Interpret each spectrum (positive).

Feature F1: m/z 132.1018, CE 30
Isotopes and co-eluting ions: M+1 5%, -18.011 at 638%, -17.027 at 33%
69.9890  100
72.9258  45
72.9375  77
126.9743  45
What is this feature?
Best ion formula, uncertain: C6H14NO2+. Much of the strong signal is not assigned to this ion. tR 0.6 min.

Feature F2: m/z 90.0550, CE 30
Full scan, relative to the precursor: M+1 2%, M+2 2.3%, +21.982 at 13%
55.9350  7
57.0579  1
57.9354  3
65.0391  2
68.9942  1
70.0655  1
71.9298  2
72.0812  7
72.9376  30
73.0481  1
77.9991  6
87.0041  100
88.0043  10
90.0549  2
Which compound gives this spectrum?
Ion formula C3H8NO2+; adduct and structure open. Much of the strong signal is not assigned to this ion. tR 1.0 min.

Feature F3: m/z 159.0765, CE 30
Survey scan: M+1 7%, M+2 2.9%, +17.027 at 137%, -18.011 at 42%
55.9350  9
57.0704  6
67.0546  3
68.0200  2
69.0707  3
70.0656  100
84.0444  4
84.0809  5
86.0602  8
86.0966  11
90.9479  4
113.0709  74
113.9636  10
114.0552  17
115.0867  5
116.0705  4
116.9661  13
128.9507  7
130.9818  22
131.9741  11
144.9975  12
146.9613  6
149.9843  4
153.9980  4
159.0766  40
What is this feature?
Ion C6H11N2O3+, likely [M+H]+ of C6H10N2O3; structure open. Class: Carboxylic acids and derivatives. tR 1.1 min.
Peak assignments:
- m/z 159.0766 C6H11N2O3+ precursor
- m/z 116.0705 C5H10NO2+ (loss of HNCO)
- m/z 115.0867 C5H11N2O+ (loss of CO2)
- m/z 114.0552 C5H8NO2+ (loss of CH3NO)
- m/z 113.0709 C5H9N2O+ (loss of CH2O2)
- m/z 86.0602 C4H8NO+ (loss of C2H3NO2)
- m/z 84.0809 C5H10N+ (loss of CHNO3)
- m/z 84.0444 C4H6NO+ (loss of C2H5NO2)
- m/z 70.0656 C4H8N+ (loss of C2H3NO3)
- m/z 57.0704 C4H9+ (loss of C2H2N2O3)

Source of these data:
MS platform: Thermo Scientific Q Exactive Plus
Accession: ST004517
